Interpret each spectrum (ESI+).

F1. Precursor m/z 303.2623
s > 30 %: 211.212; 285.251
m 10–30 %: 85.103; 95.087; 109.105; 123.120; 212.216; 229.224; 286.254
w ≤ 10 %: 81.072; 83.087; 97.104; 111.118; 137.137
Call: Losses from the precursor: H2O to 285.251. Small ions: 95.087 C7H11+, 85.103 C6H13+, 83.087 C6H11+, 81.072 C6H9+. No formula scored well. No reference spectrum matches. Elutes at 6.3 min.

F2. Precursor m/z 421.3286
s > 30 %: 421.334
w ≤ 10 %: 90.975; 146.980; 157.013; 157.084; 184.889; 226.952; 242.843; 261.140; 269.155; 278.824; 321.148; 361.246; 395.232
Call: Best ion formula, uncertain: C24H46NaO4+. Another ion of the same compound would help confirm this. Elutes at 8.1 min.

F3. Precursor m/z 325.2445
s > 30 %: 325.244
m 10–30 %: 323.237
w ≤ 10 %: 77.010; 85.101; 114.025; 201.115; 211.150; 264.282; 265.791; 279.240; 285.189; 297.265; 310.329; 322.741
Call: Losses from the precursor: CH2O2 to 279.240. Small ions: 85.101 C6H13+. No formula scored well. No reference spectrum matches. Elutes at 6.2 min.

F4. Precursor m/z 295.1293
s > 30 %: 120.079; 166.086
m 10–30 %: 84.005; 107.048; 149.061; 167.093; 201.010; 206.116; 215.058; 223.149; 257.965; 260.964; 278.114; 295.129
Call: Tentatively Glutamylphenylalanine, NC(CCC(=O)NC(Cc1ccccc1)C(=O)O)C(=O)O (C14H18N2O5, [M+H]+). Class: Carboxylic acids and derivatives. Confidence 0.58. Elutes at 2.7 min.
Peak formulas, by exact mass: 149.061 C9H9O2+; 166.086 C9H12NO2+; 167.093 C6H15O5+; 295.129 precursor
Ranked candidates for C14H18N2O5 [M+H]+: Glutamylphenylalanine, NC(CCC(=O)NC(Cc1ccccc1)C(=O)O)C(=O)O: 58%; 4-amino-4-[(1-carboxy-2-phenylethyl)carbamoyl]butanoic acid, NC(CCC(=O)O)C(=O)NC(Cc1ccccc1)C(=O)O: 4%; none of these: 38%

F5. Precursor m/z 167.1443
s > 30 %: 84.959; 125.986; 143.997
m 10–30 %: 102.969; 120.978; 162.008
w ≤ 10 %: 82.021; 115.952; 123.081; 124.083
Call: Best ion formula, uncertain: C11H19O+. The call may need more than this one scan. Much of the strong signal is not assigned to this ion. Elutes at 3.9 min.

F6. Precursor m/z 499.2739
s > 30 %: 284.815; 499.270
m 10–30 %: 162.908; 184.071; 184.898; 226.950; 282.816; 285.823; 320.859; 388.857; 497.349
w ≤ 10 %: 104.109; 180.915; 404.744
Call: Small ions: 104.109 C5H14NO+. Possible markers: 104.109 (choline). No formula scored well. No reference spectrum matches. Elutes at 8.7 min.

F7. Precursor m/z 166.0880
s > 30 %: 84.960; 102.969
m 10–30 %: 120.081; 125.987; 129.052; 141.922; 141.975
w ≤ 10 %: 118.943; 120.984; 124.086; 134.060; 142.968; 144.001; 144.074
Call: Composition C9H12NO2+; not identified further. Much of the strong signal is not assigned to this ion. Elutes at 1.7 min.

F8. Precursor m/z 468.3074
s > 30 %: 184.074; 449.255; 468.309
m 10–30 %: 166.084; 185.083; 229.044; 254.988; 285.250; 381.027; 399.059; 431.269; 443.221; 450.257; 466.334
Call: Best ion formula, uncertain: C22H47NO7P+. A better scan would help confirm this. Elutes at 5.2 min.

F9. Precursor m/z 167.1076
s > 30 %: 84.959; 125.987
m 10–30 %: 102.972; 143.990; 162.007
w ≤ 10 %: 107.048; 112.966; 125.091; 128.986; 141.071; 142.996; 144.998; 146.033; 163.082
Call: Best ion formula, uncertain: C10H15O2+. The call may need more than this one scan. Much of the strong signal is not assigned to this ion. Elutes at 4.0 min.

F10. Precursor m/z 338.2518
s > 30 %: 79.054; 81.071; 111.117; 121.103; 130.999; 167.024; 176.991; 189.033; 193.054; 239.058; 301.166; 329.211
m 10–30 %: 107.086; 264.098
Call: Small ions: 121.103 C9H13+, 111.117 C8H15+, 107.086 C8H11+, 81.071 C6H9+. No formula scored well. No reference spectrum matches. Elutes at 7.2 min.

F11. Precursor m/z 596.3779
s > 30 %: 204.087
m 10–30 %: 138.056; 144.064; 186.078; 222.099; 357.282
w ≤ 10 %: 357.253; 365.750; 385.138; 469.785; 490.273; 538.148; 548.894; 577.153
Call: Best ion formula, uncertain: C32H54NO9+. A better scan would help confirm this. Confidence 0.86. Elutes at 4.0 min.
Peak formulas, by exact mass: 138.056 C7H8NO2+; 186.078 C8H12NO4+; 204.087 C8H14NO5+; 222.099 C8H16NO6+; 357.282 C24H37O2+
Ranked candidates for C32H53NO9 [M+H]+: CC(=O)NC1C(OC2CCC3(C)C(C2)CC(O)C2C3CCC3(C)C(C(C)CCC(=O)O)CCC23)OC(CO)C(O)C1O: 28%; CC(=O)NC1C(OC2CCC3(C)C(CCC4C3CC(O)C3(C)C(C(C)CCC(=O)O)CCC43)C2)OC(CO)C(O)C1O: 13%; CC(=O)NC1C(OC2CCC3(C)C(C2)C(O)CC2C4CCC(C(C)CCC(=O)O)C4(C)CCC23)OC(CO)C(O)C1O: 12%; CC(=O)NC1C(OC2CC3C4CCC(C(C)CCC(=O)O)C4(C)CCC3C3(C)CCC(O)CC23)OC(CO)C(O)C1O: 5%; CC(=O)NC1C(OC2CC3CC(O)CCC3(C)C3CCC4(C)C(C(C)CCC(=O)O)CCC4C23)OC(CO)C(O)C1O: 5%; none of these: 37%

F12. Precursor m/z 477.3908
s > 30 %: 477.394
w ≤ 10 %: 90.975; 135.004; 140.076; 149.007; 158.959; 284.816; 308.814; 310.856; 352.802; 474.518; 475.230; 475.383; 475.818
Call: Best ion formula, uncertain: C28H54NaO4+. Another ion of the same compound would help confirm this. Elutes at 9.0 min.

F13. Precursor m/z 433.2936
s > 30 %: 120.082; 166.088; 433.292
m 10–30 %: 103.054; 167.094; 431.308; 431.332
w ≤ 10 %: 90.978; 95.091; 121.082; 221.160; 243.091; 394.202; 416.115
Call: Small ions: 120.082 C8H10N+. Possible markers: 120.082 (phenylalanine immonium). No formula scored well. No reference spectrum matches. Elutes at 7.5 min.

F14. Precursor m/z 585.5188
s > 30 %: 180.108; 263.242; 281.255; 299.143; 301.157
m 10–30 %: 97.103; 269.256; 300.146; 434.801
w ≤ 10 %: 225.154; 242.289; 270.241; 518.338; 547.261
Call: Small ions: 97.103 C7H13+. No formula scored well. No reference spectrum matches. Elutes at 6.0 min.

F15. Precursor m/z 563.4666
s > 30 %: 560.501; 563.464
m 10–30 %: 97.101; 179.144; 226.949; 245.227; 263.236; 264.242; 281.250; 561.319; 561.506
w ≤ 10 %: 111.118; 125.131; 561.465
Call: Small ions: 111.118 C8H15+, 97.101 C7H13+. No formula scored well. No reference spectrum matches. Elutes at 9.7 min.

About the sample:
Species: Homo sapiens
Acquired on: impact
This injection: clinical group: healthy; method: C18 reverse phase, ESI positive, Maxis Impact HD; extract: ethanol-water (9:1); material: feces; time: day 12
Study: Malawi Legume Study
MassIVE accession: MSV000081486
